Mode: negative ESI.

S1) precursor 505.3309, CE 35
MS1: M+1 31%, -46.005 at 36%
70.028 3
85.939 4
97.862 3
146.018 4
315.935 4
347.967 3
459.325 100 C32H43O2- (CH2O2 lost)
ID: Tentative composition C33H45O4-. A better scan would help confirm this. (p = 0.71). Retention 3.9 min.

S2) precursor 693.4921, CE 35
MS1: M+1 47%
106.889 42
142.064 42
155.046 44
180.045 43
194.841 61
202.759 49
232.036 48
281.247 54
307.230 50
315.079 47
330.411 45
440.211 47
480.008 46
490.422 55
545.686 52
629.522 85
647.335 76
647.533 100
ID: Tentative composition C38H68F3O7-. Another ion of the same compound would help confirm this. Some main peaks are unassigned, so the spectrum may be mixed. Retention 3.8 min.

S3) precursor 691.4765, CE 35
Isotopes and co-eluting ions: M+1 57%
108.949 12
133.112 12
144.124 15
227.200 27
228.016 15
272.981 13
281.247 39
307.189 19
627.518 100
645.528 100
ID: Tentative composition C38H66F3O7-. Another ion of the same compound would help confirm this. Some main peaks are unassigned, so the spectrum may be mixed. Retention 4.0 min.

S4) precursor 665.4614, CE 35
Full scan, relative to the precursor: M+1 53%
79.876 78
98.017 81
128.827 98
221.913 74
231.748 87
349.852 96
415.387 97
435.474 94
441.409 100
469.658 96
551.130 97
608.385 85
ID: Tentative composition C36H64F3O7-. Another ion of the same compound would help confirm this. Some main peaks are unassigned, so the spectrum may be mixed. Retention 3.7 min.

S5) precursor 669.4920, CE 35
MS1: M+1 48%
82.023 20
88.029 19
106.912 17
177.065 15
255.232 100 C16H31O2-
269.199 18
293.211 45 C18H29O3-
320.042 16
570.822 17
580.640 17
594.410 17
605.477 22 C37H65O6- (CH2O2 + H2O lost)
654.952 17
ID: Tentative composition C38H69O9-. Retention 3.9 min.

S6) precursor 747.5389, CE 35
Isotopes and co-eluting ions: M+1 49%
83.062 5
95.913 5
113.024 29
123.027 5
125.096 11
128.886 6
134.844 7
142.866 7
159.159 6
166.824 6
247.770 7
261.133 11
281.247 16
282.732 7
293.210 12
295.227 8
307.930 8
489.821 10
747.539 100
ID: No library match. No formula scored well. Retention 3.7 min.

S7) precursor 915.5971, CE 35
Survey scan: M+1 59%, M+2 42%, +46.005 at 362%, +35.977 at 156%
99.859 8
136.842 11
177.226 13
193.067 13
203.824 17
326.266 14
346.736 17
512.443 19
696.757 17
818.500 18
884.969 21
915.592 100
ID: Tentative composition C56H83O10-. Another ion of the same compound would help confirm this. Retention 3.7 min.

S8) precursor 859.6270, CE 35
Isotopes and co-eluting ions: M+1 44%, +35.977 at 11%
181.122 10 C11H17O2-
197.117 6 C11H17O3-
206.938 6
216.919 6
225.112 10 C12H17O4-
227.102 5
240.003 6
255.232 9 C16H31O2-
281.247 38 C18H33O2-
295.225 9 C18H31O3-
298.981 7
305.044 6
314.991 8
352.155 7
352.402 7
425.691 8
448.873 7
595.380 9 C33H55O9-
596.554 7
749.498 7
845.881 7
859.626 100 precursor
ID: Tentative composition C51H87O10-. Retention 3.7 min.

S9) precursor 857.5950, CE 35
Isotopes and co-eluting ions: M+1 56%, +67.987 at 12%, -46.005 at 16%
141.875 40
148.044 42
157.058 44
179.008 43
222.962 56 C6H4ClO7-
228.762 52
243.086 46 C11H15O6-
255.232 100 C16H31O2-
281.248 87 C18H33O2-
414.848 50
436.230 63
ID: Tentative composition C48H86ClO10-. Another ion of the same compound would help confirm this. (p = 0.64). Retention 4.0 min.

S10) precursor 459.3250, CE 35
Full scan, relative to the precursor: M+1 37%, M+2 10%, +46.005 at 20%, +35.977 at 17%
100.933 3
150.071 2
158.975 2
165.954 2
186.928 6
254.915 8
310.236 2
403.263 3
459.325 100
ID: Tentative composition C32H43O2-. Another ion of the same compound would help confirm this. Retention 4.0 min.

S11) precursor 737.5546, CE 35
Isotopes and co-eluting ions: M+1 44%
111.081 21 C7H11O-
125.096 8 C8H13O-
134.160 6
144.011 8
173.081 16 C8H13O4-
224.238 6
229.107 15 C11H17O5-
232.869 7
247.117 9 C11H19O6-
255.231 31 C16H31O2-
269.210 18 C16H29O3-
281.246 9 C18H33O2-
291.352 6
297.242 10 C18H33O3-
485.346 20 C27H49O7-
538.935 7
540.800 7
556.351 8
575.986 8
587.329 8
681.653 7
737.555 100 precursor
ID: Tentative composition C43H77O9-. Retention 3.8 min.

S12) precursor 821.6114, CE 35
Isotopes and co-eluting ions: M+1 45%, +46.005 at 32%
125.096 10 C8H13O-
139.112 3 C9H15O-
141.092 3 C8H13O2-
160.096 2
162.070 2
167.107 5 C10H15O2-
169.122 4 C10H17O2-
179.885 2
185.117 3 C10H17O3-
187.096 4 C9H15O4-
233.202 2
253.214 2 C16H29O2-
253.983 2
255.231 15 C16H31O2-
261.132 2 C12H21O6-
281.247 8 C18H33O2-
297.241 11 C18H33O3-
525.379 3 C30H53O7-
541.374 6 C30H53O8-
559.245 2
761.550 4 C45H77O9- (C3H8O lost)
821.612 100 precursor
ID: Ion C48H85O10-, likely [M-H]- of C48H86O10; structure open. (p = 0.88). Retention 3.9 min.

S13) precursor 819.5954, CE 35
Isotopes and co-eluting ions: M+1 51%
91.066 2
91.068 2
97.065 2 C6H9O-
125.096 31 C8H13O-
171.101 4 C9H15O3-
185.117 2 C10H17O3-
187.096 15 C9H15O4-
230.188 1
243.122 4 C12H19O5-
255.231 2 C16H31O2-
259.256 2
261.133 8 C12H21O6-
281.247 29 C18H33O2-
293.210 3 C18H29O3-
295.225 2 C18H31O3-
311.221 11 C18H31O4-
525.377 15 C30H53O7-
555.351 13 C30H51O9-
719.501 2 C42H71O9- (C6H12O lost)
725.711 2
773.555 2 C46H77O9- (C2H6O lost)
819.595 100 precursor
ID: Tentative composition C48H83O10-. Retention 3.7 min.

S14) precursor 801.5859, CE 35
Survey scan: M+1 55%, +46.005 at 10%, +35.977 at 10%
97.092 3
100.933 9
115.920 7
125.096 33 C8H13O-
158.975 15
187.097 18 C9H15O4-
243.109 6 C8H19O8-
243.123 7 C12H19O5-
250.177 7
261.133 7 C12H21O6-
279.232 33 C18H31O2-
295.226 20 C18H31O3-
452.415 9
523.363 12 C30H51O7-
539.354 9 C30H51O8-
577.852 8
629.645 8
801.586 100 precursor
ID: Tentative composition C48H81O9-. Retention 3.8 min.

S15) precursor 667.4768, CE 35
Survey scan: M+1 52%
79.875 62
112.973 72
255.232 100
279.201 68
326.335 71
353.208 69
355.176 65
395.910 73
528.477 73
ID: Tentative composition C36H66F3O7-. Another ion of the same compound would help confirm this. Retention 3.8 min.

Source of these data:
Species: Homo sapiens
Mass spectrometer: Obitrap ID-X Tribrid
Study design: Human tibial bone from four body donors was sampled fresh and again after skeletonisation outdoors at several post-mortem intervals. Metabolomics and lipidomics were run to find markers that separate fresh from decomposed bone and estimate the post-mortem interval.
Run details: method: HILIC, negative ESI, metabolomics; material: tibial bone; decomposition stage: Fresh; clinical group: deceased body donor; time: 2-10 days (fresh, pre-placement)
Title: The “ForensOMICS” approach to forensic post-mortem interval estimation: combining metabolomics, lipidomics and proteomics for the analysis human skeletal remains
